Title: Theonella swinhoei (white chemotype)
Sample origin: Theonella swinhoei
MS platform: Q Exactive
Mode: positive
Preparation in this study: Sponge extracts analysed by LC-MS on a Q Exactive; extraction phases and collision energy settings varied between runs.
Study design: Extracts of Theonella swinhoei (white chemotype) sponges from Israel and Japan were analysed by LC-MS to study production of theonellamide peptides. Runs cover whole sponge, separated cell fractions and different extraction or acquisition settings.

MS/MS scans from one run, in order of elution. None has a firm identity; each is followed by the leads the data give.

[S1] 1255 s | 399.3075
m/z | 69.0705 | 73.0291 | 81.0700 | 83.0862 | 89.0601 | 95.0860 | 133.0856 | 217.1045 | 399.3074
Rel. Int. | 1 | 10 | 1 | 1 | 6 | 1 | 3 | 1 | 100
Candidate ion formulas, none certain: C21H44NaO5+ (score 0.13, explains 76%). Low-mass fragments fit 95.0860 C7H11+, 89.0601 C4H9O2+, 73.0291 C3H5O2+. Possible markers: 89.0601 (polyethylene glycol unit).

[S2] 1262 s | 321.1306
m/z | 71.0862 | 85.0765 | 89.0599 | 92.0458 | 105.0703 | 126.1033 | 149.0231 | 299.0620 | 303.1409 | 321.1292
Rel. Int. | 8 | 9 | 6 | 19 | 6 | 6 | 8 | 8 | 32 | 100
Low-mass fragments fit 126.1033 C6H12N3+, 85.0765 C4H9N2+, 71.0862 C5H11+.

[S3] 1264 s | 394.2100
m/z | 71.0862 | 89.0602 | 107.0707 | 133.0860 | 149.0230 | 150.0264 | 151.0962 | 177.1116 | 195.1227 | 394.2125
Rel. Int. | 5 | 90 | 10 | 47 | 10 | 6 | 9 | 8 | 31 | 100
Low-mass fragments fit 133.0860 C6H13O3+, 107.0707 C4H11O3+, 89.0602 C4H9O2+. Possible markers: 133.0860 (polyethylene glycol unit), 89.0602 (polyethylene glycol unit).
